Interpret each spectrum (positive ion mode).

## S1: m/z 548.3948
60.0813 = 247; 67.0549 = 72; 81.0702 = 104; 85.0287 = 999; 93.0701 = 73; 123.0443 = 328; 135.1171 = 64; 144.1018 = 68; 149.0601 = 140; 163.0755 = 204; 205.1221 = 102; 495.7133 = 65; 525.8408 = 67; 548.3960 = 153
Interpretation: Likely formula C32H53NO6 ([M+H]+, ion C32H54NO6+). Likely class: Fatty Acyls. Estimated probability 0.89. RT = 291 s.
Structure candidates for C32H53NO6 [M+H]+, most likely first: C[N+](C)(C)CC(CC(=O)[O-])OC(=O)CCCCCCCC=CCCCCCCCCCc1cc(O)cc(O)c1 (in silico) 17%; not listed 83%
Peak assignments: 548.3960 = precursor; 205.1221 = C13H17O2+; 163.0755 = C10H11O2+; 149.0601 = C9H9O2+; 144.1018 = C7H14NO2+; 135.1171 = C10H15+; 123.0443 = C7H7O2+; 93.0701 = C7H9+; 85.0287 = C4H5O2+; 81.0702 = C6H9+; 67.0549 = C5H7+; 60.0813 = C3H10N+

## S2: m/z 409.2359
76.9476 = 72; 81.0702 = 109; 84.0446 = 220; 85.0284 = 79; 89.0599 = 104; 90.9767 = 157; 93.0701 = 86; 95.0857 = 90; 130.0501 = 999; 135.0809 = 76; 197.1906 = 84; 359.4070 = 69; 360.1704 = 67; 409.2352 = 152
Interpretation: Best ion formula, uncertain: C21H38KO5+. Another ion of the same compound would help confirm this. Some main peaks are unassigned, so the spectrum may be mixed. RT = 293 s

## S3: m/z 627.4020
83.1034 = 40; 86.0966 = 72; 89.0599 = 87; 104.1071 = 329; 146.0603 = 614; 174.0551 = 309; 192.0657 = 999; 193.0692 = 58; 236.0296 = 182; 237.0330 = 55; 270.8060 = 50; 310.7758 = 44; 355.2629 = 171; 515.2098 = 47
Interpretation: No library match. Formula: undetermined. Small ions: 104.1071 C5H14NO+, 89.0599 C4H9O2+, 86.0966 C5H12N+. Possible markers: 104.1071 (choline). RT = 294 s

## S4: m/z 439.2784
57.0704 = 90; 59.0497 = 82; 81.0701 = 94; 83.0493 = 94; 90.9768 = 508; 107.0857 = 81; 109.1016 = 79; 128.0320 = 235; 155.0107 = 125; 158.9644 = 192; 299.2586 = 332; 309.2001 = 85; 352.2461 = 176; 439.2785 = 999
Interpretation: Likely formula C21H40N2O6 ([M+Na]+, ion C21H40N2NaO6+). Likely class: Carboxylic acids and derivatives. Another ion of the same compound would help confirm this. Estimated probability 0.91. RT = 299 s.
Peak assignments: 439.2785 = precursor; 352.2461 = C18H35NNaO4+ loss of C3H5NO2; 299.2586 = C18H35O3+; 128.0320 = C3H7NNaO3+; 109.1016 = C8H13+; 107.0857 = C8H11+; 83.0493 = C5H7O+; 81.0701 = C6H9+; 59.0497 = C3H7O+; 57.0704 = C4H9+

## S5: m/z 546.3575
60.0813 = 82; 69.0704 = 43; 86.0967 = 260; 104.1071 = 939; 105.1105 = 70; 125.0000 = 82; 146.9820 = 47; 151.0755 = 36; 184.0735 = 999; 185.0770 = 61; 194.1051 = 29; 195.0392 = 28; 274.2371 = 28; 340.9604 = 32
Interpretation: Tentatively the lipid LPC 20:3 (C28H52NO7P, [M+H]+). Estimated probability 0.70. RT = 305 s.
Peak assignments: 184.0735 = C5H15NO4P+; 125.0000 = C2H6O4P+; 104.1071 = C5H14NO+; 86.0967 = C5H12N+; 69.0704 = C5H9+; 60.0813 = C3H10N+

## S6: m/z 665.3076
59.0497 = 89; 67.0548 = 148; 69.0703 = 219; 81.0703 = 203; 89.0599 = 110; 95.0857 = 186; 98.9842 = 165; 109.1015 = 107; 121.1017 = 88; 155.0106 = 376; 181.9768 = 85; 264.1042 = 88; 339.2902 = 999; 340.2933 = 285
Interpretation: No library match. Formula: undetermined. Small ions: 121.1017 C9H13+, 109.1015 C8H13+, 95.0857 C7H11+, 89.0599 C4H9O2+, 81.0703 C6H9+, 69.0703 C5H9+, 67.0548 C5H7+, 59.0497 C3H7O+. RT = 310 s

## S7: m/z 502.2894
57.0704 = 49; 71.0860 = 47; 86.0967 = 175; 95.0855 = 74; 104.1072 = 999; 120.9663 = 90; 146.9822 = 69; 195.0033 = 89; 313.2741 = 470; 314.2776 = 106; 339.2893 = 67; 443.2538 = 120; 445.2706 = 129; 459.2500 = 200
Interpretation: Tentatively the lipid LPC 15:1 (C23H46NO7P, [M+Na]+). Another ion of the same compound would help confirm this. Estimated probability 0.67. RT = 311 s.
Peak assignments: 459.2500 = C21H41NaO7P+ loss of C2H5N; 445.2706 = C21H43NaO6P+ loss of C2H3NO; 443.2538 = C21H41NaO6P+ loss of C2H5NO; 339.2893 = C21H39O3+; 313.2741 = C19H37O3+; 195.0033 = C3H9NaO6P+; 146.9822 = C2H5NaO4P+; 104.1072 = C5H14NO+; 95.0855 = C7H11+; 86.0967 = C5H12N+; 71.0860 = C5H11+; 57.0704 = C4H9+

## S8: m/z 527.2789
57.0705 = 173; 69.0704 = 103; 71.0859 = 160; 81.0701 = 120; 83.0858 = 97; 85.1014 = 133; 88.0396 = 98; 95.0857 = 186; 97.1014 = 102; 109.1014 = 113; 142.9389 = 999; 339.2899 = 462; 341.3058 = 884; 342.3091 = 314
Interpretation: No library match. Formula: undetermined. Small ions: 109.1014 C8H13+, 97.1014 C7H13+, 95.0857 C7H11+, 88.0396 C3H6NO2+, 85.1014 C6H13+, 83.0858 C6H11+, 81.0701 C6H9+, 71.0859 C5H11+, 69.0704 C5H9+, 57.0705 C4H9+. RT = 324 s

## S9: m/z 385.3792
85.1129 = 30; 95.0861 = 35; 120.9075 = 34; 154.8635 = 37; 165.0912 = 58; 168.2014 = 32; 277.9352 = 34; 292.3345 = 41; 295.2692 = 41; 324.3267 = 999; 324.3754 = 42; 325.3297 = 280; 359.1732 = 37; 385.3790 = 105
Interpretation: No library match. Ranked ion formulas (unconfirmed): C23H49N2O2+ (45% of fragment height). RT = 336 s

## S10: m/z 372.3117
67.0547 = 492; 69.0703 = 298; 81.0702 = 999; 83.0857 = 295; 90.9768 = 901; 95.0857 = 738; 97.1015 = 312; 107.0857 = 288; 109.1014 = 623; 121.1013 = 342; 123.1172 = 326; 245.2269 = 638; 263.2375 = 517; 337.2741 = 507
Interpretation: Tentatively the lipid MG 18:2 (C21H38O4, [M+NH4]+). Estimated probability 0.51. RT = 365 s.
Peak assignments: 337.2741 = C21H37O3+ loss of H2O + NH3; 263.2375 = C18H31O+; 245.2269 = C18H29+; 123.1172 = C9H15+; 121.1013 = C9H13+; 109.1014 = C8H13+; 107.0857 = C8H11+; 97.1015 = C7H13+; 95.0857 = C7H11+; 83.0857 = C6H11+; 81.0702 = C6H9+; 69.0703 = C5H9+; 67.0547 = C5H7+

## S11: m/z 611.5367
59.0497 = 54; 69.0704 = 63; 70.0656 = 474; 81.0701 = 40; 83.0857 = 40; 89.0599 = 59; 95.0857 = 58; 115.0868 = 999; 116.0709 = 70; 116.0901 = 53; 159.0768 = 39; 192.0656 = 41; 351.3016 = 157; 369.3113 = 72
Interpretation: [M+H]+ of C36H70N2O5; a weak lead is 5-amino-2-(9-tridecanoyloxyoctadecanoylamino)pentanoic acid, CCCCCCCCCCCCC(=O)OC(CCCCCCCCC)CCCCCCCC(=O)NC(CCCN)C(=O)O or something close to it. Likely class: Carboxylic acids and derivatives. Estimated probability 0.51. RT = 386 s.
Peak assignments: 369.3113 = C21H41N2O3+; 351.3016 = C21H39N2O2+; 192.0656 = C10H10NO3+; 116.0709 = C5H10NO2+; 115.0868 = C5H11N2O+; 95.0857 = C7H11+; 83.0857 = C6H11+; 81.0701 = C6H9+; 70.0656 = C4H8N+; 69.0704 = C5H9+; 59.0497 = C3H7O+

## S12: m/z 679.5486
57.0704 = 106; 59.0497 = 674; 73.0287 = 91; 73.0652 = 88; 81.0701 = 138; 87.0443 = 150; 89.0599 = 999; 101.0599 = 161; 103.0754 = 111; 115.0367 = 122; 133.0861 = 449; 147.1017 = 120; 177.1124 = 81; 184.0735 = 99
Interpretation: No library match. Formula: undetermined. Small ions: 147.1017 C7H15O3+, 133.0861 C6H13O3+, 103.0754 C5H11O2+, 101.0599 C5H9O2+, 89.0599 C4H9O2+, 87.0443 C4H7O2+, 81.0701 C6H9+, 73.0652 C4H9O+, 73.0287 C3H5O2+, 59.0497 C3H7O+, 57.0704 C4H9+. Possible markers: 133.0861 (polyethylene glycol unit), 89.0599 (polyethylene glycol unit). RT = 400 s

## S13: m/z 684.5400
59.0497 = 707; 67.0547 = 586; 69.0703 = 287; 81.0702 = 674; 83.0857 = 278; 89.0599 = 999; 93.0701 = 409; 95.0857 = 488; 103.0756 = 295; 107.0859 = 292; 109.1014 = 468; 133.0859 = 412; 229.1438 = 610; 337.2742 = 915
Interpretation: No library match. Ranked ion formulas (unconfirmed): C39H74NO8+ (100% of fragment height). Small ions: 133.0859 C6H13O3+, 109.1014 C8H13+, 107.0859 C8H11+, 103.0756 C5H11O2+, 95.0857 C7H11+, 93.0701 C7H9+, 89.0599 C4H9O2+, 83.0857 C6H11+, 81.0702 C6H9+, 69.0703 C5H9+, 67.0547 C5H7+, 59.0497 C3H7O+. Possible markers: 133.0859 (polyethylene glycol unit), 89.0599 (polyethylene glycol unit). RT = 413 s

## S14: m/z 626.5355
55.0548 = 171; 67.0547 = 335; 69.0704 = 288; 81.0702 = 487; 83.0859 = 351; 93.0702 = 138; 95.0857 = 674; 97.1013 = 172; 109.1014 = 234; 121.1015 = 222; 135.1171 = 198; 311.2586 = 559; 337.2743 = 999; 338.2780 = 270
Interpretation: Best ion formula, uncertain: C37H72NO6+. RT = 480 s.
Peak assignments: 337.2743 = C21H37O3+; 311.2586 = C19H35O3+; 135.1171 = C10H15+; 121.1015 = C9H13+; 109.1014 = C8H13+; 97.1013 = C7H13+; 95.0857 = C7H11+; 93.0702 = C7H9+; 83.0859 = C6H11+; 81.0702 = C6H9+; 69.0704 = C5H9+; 67.0547 = C5H7+; 55.0548 = C4H7+

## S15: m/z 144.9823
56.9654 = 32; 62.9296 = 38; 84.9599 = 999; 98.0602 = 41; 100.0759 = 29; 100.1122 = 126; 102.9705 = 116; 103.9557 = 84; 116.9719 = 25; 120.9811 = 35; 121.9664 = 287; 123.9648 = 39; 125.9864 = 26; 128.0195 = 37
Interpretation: Reads as inorganic or metal-containing ion. Estimated probability 0.80. RT = 571 s

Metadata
Organism: Mus musculus
Acquired on: Q Exactive
Method: C18 positive mode DDA Q Exactive
Material: feces
Title: Maternal Infant Mouse Antibiotics
